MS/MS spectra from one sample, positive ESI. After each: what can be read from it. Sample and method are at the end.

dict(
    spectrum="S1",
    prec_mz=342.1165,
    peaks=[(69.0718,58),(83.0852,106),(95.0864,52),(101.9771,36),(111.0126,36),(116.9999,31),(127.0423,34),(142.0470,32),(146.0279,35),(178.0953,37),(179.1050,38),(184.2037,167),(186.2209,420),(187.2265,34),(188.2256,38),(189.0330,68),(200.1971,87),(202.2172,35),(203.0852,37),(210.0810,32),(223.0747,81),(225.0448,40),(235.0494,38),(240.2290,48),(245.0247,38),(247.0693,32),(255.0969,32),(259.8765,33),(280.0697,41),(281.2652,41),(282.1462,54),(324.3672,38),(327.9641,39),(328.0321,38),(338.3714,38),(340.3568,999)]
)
Low-mass fragments fit 95.0864 C7H11+, 83.0852 C6H11+. Formula: undetermined. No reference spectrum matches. Elutes at 5.6 min.

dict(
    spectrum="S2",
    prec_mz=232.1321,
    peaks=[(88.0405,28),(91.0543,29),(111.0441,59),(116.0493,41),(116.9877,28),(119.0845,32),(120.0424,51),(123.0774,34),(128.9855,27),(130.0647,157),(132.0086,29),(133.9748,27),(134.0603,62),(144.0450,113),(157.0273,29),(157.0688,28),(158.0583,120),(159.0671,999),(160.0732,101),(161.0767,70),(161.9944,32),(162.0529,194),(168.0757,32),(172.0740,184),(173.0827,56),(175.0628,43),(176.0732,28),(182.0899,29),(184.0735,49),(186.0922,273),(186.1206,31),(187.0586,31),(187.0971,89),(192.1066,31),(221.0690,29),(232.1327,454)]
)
[M+H]+ of C14H17NO2; best candidate, uncertain: 1-hydroxy-2-pentylquinolin-4-one, CCCCCc1cc(=O)c2ccccc2n1O. Class: Quinolines and derivatives. Elutes at 4.4 min.
Assigned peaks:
  232.1327 precursor
  186.0922 C12H12NO+
  172.0740 C11H10NO+
  159.0671 C10H9NO+•
  158.0583 C10H8NO+
  144.0450 C9H6NO+
  134.0603 C8H8NO+
  130.0647 C9H8N+
  116.0493 C8H6N+
  111.0441 C6H7O2+
Possible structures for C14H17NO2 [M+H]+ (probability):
  1-hydroxy-2-pentylquinolin-4-one, CCCCCc1cc(=O)c2ccccc2n1O (0.56)
  not listed (0.44)

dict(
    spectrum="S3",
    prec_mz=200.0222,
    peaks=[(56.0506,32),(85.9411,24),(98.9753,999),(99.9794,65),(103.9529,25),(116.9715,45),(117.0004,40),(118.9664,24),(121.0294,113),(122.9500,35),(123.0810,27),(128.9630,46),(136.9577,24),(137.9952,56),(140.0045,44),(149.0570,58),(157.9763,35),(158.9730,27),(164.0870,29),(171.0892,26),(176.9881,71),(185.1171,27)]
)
Reads as inorganic or metal-containing ion. A better scan would help confirm this. Elutes at 5.8 min.

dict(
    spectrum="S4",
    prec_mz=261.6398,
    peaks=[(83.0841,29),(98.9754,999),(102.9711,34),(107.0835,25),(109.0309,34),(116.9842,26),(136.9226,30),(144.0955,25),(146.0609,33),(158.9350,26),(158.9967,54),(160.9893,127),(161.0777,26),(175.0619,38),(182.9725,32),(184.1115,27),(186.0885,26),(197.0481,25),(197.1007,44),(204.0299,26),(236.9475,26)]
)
Reads as inorganic or metal-containing ion. A better scan would help confirm this. Elutes at 4.7 min.

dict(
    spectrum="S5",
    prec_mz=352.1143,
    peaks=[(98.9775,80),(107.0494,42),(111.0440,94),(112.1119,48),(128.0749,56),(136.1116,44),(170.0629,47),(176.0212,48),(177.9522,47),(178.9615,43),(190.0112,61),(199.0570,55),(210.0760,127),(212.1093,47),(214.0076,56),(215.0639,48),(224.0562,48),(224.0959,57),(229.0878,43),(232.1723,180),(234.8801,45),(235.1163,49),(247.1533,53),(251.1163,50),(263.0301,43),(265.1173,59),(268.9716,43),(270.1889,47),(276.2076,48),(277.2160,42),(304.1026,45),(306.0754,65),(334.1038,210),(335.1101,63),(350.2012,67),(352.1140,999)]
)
Tentative composition C20H18NO5+. A better scan would help confirm this. Elutes at 4.4 min.

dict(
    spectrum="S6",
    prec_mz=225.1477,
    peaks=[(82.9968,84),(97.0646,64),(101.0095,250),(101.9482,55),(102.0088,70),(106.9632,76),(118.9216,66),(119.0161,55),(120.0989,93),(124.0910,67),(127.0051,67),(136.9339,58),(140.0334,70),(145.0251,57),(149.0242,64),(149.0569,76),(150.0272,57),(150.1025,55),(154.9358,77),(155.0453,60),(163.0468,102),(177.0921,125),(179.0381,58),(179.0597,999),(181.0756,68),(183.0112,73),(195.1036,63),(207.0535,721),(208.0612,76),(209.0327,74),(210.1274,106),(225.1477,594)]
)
Tentative composition C13H21O3+. A better scan would help confirm this. Much of the strong signal is not assigned to this ion. Elutes at 5.0 min.

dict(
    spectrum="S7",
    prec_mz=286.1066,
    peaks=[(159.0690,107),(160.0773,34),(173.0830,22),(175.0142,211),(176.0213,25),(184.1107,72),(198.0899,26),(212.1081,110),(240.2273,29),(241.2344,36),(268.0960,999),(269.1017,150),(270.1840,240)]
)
[M+H]+ of C16H15NO4, probably Coumarin 343, O=C(O)c1cc2cc3c4c(c2oc1=O)CCCN4CCC3. Class: Coumarins and derivatives. Elutes at 5.0 min.
Assigned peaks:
  268.0960 C16H14NO3+
  184.1107 C13H14N+
Possible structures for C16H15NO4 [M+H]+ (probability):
  Coumarin 343, O=C(O)c1cc2cc3c4c(c2oc1=O)CCCN4CCC3 (0.72)
  not listed (0.28)

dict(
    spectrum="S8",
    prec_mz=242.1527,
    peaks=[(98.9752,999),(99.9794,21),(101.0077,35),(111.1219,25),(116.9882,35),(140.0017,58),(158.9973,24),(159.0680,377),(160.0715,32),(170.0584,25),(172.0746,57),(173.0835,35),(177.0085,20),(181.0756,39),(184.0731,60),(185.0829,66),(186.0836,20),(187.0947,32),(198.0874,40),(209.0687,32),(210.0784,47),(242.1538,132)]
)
Ion formula C16H20NO+; adduct and structure open. Much of the strong signal is not assigned to this ion. Elutes at 5.1 min.

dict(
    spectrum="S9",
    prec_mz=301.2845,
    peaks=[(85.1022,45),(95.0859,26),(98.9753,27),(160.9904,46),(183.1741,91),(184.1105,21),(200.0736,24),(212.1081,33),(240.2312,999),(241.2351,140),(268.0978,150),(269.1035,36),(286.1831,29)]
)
Likely formula C17H36N2O2 ([M+H]+, ion C17H37N2O2+). A better scan would help confirm this. Elutes at 5.1 min.
Assigned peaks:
  240.2312 C15H30NO+
  183.1741 C12H23O+
  85.1022 C6H13+
Possible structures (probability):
  lauramidopropyl dimethylamine oxide, CCCCCCCCCCCC(=O)NCCC[N+](C)(C)[O-] as [M+H]+ (0.28)
  3-(dodecanoylamino)propyl-hydroxy-dimethylazanium, CCCCCCCCCCCC(=O)NCCC[N+](C)(C)O as [M]+ (0.04)
  not listed (0.68)

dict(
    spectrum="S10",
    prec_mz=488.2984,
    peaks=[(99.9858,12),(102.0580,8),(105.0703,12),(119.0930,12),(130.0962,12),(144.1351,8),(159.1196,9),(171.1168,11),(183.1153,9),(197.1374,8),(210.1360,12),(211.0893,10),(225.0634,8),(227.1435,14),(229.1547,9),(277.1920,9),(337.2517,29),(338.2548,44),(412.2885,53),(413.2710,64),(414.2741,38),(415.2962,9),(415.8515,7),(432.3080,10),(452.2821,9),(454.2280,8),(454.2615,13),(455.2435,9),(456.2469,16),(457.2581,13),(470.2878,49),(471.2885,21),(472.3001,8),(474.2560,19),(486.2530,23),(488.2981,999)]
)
Tentative composition C26H43NNaO6+. Class: Steroids and steroid derivatives. Elutes at 4.6 min.
Assigned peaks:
  488.2981 precursor
  470.2878 C26H41NNaO5+
  457.2581 C25H38NaO6+
  338.2548 C16H36NO6+
  229.1547 C14H22NaO+
  227.1435 C16H19O+
  225.0634 C10H11NO5+•
  171.1168 C13H15+
  105.0703 C8H9+

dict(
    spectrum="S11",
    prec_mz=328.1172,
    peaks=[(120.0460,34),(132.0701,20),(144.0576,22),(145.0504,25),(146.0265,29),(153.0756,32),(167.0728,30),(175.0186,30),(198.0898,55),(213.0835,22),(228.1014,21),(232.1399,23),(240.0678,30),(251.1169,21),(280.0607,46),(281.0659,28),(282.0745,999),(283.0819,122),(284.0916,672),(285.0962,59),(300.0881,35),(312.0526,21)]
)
Likely formula C18H17NO5 ([M+H]+, ion C18H18NO5+). Elutes at 4.5 min.
Assigned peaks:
  284.0916 C16H14NO4+
  283.0819 C16H13NO4+•
  282.0745 C16H12NO4+
  280.0607 C16H10NO4+
  198.0898 C13H12NO+

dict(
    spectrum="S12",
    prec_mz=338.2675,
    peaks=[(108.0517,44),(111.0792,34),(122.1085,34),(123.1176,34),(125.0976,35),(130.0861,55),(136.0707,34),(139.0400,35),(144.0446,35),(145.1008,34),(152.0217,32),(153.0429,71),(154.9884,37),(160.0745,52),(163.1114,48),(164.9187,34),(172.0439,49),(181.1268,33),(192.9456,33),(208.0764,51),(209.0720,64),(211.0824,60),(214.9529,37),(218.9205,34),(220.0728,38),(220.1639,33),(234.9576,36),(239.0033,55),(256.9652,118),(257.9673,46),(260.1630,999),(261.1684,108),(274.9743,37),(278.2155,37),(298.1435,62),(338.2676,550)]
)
Tentative composition C20H36NO3+. Much of the strong signal is not assigned to this ion. Elutes at 5.3 min.

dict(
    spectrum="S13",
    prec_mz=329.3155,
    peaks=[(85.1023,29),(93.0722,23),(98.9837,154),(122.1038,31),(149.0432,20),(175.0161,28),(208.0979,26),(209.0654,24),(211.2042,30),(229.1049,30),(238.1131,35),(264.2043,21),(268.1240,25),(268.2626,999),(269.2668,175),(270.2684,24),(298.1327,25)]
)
Tentatively N,N-dimethyl-3-(tetradecanoylamino)propan-1-amine oxide, CCCCCCCCCCCCCC(=O)NCCC[N+](C)(C)[O-] or a related isomer (C19H40N2O2, [M+H]+). Elutes at 5.4 min.
Assigned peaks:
  268.2626 C17H34NO+
Possible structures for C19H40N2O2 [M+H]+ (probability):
  N,N-dimethyl-3-(tetradecanoylamino)propan-1-amine oxide, CCCCCCCCCCCCCC(=O)NCCC[N+](C)(C)[O-] (0.51)
  not listed (0.49)

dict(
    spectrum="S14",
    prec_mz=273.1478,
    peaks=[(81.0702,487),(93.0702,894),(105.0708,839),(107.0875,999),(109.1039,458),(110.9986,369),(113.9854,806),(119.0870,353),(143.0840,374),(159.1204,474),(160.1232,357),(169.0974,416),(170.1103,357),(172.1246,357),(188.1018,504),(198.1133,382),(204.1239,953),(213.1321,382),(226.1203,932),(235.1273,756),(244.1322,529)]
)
Tentative composition C17H21O3+. Much of the strong signal is not assigned to this ion. Elutes at 4.6 min.

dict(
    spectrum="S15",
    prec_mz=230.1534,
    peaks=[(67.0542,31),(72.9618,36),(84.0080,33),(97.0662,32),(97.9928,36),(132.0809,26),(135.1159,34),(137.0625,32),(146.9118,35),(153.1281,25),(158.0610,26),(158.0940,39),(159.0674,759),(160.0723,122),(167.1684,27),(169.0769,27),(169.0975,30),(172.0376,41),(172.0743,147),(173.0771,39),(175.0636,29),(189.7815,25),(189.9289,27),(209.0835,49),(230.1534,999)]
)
Likely formula C15H19NO ([M+H]+, ion C15H20NO+). A better scan would help confirm this. Elutes at 4.8 min.
Assigned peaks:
  230.1534 precursor
  172.0743 C11H10NO+
  159.0674 C10H9NO+•
  135.1159 C10H15+
  67.0542 C5H7+
Possible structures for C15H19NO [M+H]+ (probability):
  2-hexyl-1H-quinolin-4-one, CCCCCCc1cc(=O)c2ccccc2[nH]1 (in silico) (0.14)
  not listed (0.86)

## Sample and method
Organism: Pseudomonas aeruginosa
MS platform: impact
Study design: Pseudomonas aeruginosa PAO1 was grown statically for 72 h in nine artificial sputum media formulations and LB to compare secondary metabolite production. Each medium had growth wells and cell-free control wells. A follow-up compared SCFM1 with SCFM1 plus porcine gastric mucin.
Time: 72 h
Strain: PAO1
Setting: static 24-well plate, 37 C
Medium: Cordwell artificial sputum medium
Porcine gastric mucin % w/v: 1
Data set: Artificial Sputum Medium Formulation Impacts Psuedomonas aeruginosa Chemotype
